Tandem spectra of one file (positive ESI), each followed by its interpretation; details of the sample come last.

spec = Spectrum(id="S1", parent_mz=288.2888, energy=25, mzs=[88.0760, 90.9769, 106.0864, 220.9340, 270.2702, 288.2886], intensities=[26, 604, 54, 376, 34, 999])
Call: Ion formula probably C17H38NO2+. Observed at 84 s.

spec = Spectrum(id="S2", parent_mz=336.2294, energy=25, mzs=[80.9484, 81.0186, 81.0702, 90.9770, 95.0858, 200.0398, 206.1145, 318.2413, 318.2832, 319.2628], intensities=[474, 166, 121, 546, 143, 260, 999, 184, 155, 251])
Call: Ion formula probably C18H35KNO2+. Another ion of the same compound would help confirm this. Observed at 84 s.

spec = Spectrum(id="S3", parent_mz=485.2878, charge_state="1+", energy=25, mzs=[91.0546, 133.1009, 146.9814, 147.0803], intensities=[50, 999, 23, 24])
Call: [M+H]+ of C29H40O6, probably CCCc1ccc(C2OC(C(O)CO)C3OC(c4ccc(CCC)cc4)OC(CCC)C3O2)cc1. Confidence 0.86. Observed at 85 s.
Possible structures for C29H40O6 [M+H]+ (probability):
  86% CCCc1ccc(C2OC(C(O)CO)C3OC(c4ccc(CCC)cc4)OC(CCC)C3O2)cc1
  14% not listed

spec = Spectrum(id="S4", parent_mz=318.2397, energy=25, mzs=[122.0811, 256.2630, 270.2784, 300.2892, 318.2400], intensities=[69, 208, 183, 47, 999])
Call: Ion formula C18H33NNaO2+; adduct and structure open. Another ion of the same compound would help confirm this. The spectrum may be mixed. Observed at 85 s.

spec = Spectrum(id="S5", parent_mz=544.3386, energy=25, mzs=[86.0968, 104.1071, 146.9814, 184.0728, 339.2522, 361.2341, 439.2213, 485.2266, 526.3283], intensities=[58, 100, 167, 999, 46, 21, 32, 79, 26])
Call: Probably LPC 20:4, C28H50NO7P, as [M+H]+. Confidence 0.78. Observed at 86 s.

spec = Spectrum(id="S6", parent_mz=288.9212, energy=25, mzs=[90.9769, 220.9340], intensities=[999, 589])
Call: Likely inorganic or metal-containing ion. This scan alone may not settle the call. Confidence 0.78. Observed at 86 s.

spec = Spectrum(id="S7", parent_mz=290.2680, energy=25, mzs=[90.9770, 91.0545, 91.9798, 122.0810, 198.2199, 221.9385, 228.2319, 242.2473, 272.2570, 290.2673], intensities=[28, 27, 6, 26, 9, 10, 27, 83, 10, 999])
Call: Low-mass fragments fit 122.0810 C4H12NO3+. Observed at 87 s.

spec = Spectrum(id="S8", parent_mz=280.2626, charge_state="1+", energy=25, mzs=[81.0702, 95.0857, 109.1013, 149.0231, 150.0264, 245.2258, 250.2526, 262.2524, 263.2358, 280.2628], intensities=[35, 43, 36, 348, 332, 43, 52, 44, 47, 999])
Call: Precursor loses NH3 to 263.2358, H2O to 262.2524, CH2O to 250.2526, H2O + NH3 to 245.2258. Fragment formulas: 262.2524 C18H32N+, 250.2526 C17H32N+, 245.2258 C18H29+, 95.0857 C7H11+. Ion formula probably C18H34NO+. Possibly formed in the source. Observed at 87 s.

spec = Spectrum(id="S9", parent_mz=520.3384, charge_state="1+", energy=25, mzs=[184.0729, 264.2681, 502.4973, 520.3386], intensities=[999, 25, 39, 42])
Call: Likely formula C26H50NO7P ([M+H]+, ion C26H51NO7P+). Likely class: Glycerophospholipids. Confidence 0.95. Observed at 89 s.

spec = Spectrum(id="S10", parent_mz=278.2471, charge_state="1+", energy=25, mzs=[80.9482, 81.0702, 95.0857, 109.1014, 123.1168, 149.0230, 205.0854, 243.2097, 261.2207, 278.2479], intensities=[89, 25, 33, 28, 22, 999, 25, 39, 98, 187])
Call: Ion formula probably C18H32NO+. Possibly formed in the source. Some main peaks are unassigned, so the spectrum may be mixed. Observed at 89 s.

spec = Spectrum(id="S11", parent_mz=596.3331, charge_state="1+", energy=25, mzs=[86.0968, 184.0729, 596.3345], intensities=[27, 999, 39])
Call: Ion formula probably C29H52NNaO8P+. Another ion of the same compound would help confirm this. Confidence 0.65. Observed at 90 s.

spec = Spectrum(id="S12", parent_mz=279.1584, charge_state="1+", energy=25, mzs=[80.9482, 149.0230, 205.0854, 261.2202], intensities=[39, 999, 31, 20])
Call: [M+H]+ of C16H22O4; a weak lead is Dibutyl phthalate, CCCCOC(=O)c1ccccc1C(=O)OCCCC or something close to it. Confidence 0.51. Observed at 91 s.
Possible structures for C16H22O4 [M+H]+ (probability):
  51% Dibutyl phthalate, CCCCOC(=O)c1ccccc1C(=O)OCCCC
  7% Diisobutyl phthalate, CC(C)COC(=O)c1ccccc1C(=O)OCC(C)C
  5% MEHP, CCCCC(CC)COC(=O)c1ccccc1C(=O)O
  37% not listed

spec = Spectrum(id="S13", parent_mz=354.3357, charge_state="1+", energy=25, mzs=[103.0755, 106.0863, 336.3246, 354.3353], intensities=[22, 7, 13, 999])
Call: Ion formula probably C22H44NO2+. Confidence 0.66. Observed at 92 s.

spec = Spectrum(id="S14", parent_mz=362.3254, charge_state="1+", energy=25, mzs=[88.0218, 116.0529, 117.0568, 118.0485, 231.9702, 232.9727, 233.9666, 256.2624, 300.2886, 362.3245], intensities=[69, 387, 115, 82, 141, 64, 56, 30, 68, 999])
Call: Unknown. Observed at 93 s.

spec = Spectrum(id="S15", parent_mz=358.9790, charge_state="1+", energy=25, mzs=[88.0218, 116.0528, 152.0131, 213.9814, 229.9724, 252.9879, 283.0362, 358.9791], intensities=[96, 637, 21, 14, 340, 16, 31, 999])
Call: Probably not a sample metabolite as such: aluminium adduct ion, AlC15H8O7S+. Confidence 0.62. Observed at 94 s.

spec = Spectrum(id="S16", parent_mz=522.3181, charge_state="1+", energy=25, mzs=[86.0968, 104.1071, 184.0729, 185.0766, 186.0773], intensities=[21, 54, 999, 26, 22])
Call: Ion formula probably C25H49NO8P+. This scan alone may not settle the call. Confidence 0.78. Observed at 94 s.

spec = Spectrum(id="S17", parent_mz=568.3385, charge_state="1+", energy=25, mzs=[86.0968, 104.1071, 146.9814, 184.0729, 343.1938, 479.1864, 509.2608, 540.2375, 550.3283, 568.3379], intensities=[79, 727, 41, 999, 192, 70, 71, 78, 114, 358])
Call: Precursor loses H2O to 550.3283. Fragments: 184.0729 C5H15NO4P+, 104.1071 C5H14NO+. Probably LPC 22:6, C30H50NO7P, as [M+H]+. Confidence 0.81. Observed at 95 s.

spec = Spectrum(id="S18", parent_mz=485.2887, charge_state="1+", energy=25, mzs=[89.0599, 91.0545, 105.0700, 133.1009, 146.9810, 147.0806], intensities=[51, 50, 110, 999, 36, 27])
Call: Assigned ions: 133.1009 C10H13+, 105.0700 C8H9+. [M+H]+ of C29H40O6, probably CCCc1ccc(C2OC(C(O)CO)C3OC(c4ccc(CCC)cc4)OC(CCC)C3O2)cc1. Confidence 0.71. Observed at 95 s.
Possible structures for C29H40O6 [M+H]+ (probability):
  71% CCCc1ccc(C2OC(C(O)CO)C3OC(c4ccc(CCC)cc4)OC(CCC)C3O2)cc1
  29% not listed

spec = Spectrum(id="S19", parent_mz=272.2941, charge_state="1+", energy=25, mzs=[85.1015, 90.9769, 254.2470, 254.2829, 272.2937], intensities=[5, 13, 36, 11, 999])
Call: Ion formula C17H38NO+; adduct and structure open. This scan alone may not settle the call. Observed at 95 s.

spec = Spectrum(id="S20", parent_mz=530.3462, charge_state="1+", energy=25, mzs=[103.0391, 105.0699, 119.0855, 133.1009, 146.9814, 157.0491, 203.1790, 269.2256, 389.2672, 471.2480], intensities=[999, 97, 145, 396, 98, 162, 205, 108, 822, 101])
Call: Likely formula C31H44O6 ([M+NH4]+, ion C31H48NO6+). This scan alone may not settle the call. Confidence 0.80. The spectrum may be mixed. Observed at 95 s.

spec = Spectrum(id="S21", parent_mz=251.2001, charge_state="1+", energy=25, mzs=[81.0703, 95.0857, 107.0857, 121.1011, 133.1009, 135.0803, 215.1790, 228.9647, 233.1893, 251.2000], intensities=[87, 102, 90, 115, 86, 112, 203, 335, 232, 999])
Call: Precursor loses H2O to 233.1893, 2 H2O to 215.1790. Ion formula C16H27O2+; adduct and structure open. Confidence 1.00. Observed at 96 s.

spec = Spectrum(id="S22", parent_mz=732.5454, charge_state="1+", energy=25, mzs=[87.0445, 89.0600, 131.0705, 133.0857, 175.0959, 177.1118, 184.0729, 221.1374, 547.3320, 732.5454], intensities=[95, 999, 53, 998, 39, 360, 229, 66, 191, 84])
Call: Main product ions: 547.3320 C24H51O13+, 177.1118 C8H17O4+, 133.0857 C6H13O3+, 89.0600 C4H9O2+. [M+NH4]+ of C36H74O13; a weak lead is CCCCCCCCCCCCOCCOCCOCCOCCOCCOCCOCCOCCOCCOCCOCCOCCO or something close to it. Confidence 0.58. Observed at 96 s.
Possible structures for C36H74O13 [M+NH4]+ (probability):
  58% CCCCCCCCCCCCOCCOCCOCCOCCOCCOCCOCCOCCOCCOCCOCCOCCO
  3% CCCCCCCCCCCCC(O)COCCOCCOCCOCCOCCOCCOCCOCCOCCOCCOCCO
  39% not listed

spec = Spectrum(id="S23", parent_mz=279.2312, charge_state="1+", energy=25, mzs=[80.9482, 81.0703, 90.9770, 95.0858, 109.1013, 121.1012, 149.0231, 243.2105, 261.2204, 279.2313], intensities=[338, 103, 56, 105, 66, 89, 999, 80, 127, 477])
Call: Fragments: 243.2105 C18H27+, 121.1012 C9H13+, 109.1013 C8H13+, 95.0858 C7H11+, 81.0703 C6H9+. Ion formula C18H31O2+; adduct and structure open. Possibly formed in the source. The spectrum may be mixed. Observed at 96 s.

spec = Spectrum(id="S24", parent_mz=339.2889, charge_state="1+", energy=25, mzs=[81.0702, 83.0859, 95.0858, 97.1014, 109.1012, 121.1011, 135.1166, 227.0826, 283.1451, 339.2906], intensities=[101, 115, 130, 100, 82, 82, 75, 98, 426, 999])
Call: Peaks explained: 97.1014 C7H13+, 95.0858 C7H11+, 83.0859 C6H11+, 81.0702 C6H9+. Ion formula C21H39O3+; adduct and structure open. Possibly formed in the source. Confidence 0.97. Observed at 97 s.

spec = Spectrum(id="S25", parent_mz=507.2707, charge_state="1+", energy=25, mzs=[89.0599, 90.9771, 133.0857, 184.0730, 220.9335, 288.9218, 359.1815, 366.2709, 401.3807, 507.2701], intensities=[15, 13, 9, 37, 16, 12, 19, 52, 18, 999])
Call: Low-mass fragments fit 133.0857 C6H13O3+, 89.0599 C4H9O2+. Often a marker: 133.0857 (polyethylene glycol unit), 89.0599 (polyethylene glycol unit); isomers are possible. Observed at 97 s.

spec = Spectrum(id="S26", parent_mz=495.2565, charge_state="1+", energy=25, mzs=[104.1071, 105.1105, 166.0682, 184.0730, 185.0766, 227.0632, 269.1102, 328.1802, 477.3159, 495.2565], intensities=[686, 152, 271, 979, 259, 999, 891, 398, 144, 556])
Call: Low-mass fragments fit 104.1071 C5H14NO+. Often a marker: 104.1071 (choline); isomers are possible. The spectrum may be mixed. Observed at 98 s.

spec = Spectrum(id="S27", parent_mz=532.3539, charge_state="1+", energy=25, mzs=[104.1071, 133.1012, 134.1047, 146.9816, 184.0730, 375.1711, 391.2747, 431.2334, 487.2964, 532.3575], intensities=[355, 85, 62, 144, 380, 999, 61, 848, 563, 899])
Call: Precursor loses C2H7N to 487.2964. Low-mass fragments fit 133.1012 C10H13+, 104.1071 C5H14NO+. Often a marker: 104.1071 (choline); isomers are possible. Observed at 99 s.

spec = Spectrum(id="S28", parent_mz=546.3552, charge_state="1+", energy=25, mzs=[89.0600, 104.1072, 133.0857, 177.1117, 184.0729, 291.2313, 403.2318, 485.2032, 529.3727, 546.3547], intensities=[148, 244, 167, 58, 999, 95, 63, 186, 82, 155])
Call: Tentatively the lipid LPC 20:3 (C28H52NO7P, [M+H]+). This scan alone may not settle the call. Confidence 0.66. The spectrum may be mixed. Observed at 99 s.

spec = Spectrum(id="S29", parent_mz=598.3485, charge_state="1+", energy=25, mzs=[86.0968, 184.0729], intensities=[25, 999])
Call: Ion formula probably C31H53NO8P+. Observed at 99 s.

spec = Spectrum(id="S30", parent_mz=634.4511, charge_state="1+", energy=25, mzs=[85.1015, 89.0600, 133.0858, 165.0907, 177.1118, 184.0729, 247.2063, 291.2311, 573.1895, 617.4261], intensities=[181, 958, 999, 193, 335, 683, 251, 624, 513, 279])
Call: Precursor loses NH3 to 617.4261. Low-mass fragments fit 133.0858 C6H13O3+, 89.0600 C4H9O2+, 85.1015 C6H13+. Often a marker: 133.0858 (polyethylene glycol unit), 89.0600 (polyethylene glycol unit); isomers are possible. Observed at 99 s.

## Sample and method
Source: Homo sapiens
Acquired on: ABI Sciex 6600 TripleTOF
Strain: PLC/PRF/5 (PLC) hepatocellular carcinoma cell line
Genotype: circLARP2 knockout
Material: Cultured cells
Sample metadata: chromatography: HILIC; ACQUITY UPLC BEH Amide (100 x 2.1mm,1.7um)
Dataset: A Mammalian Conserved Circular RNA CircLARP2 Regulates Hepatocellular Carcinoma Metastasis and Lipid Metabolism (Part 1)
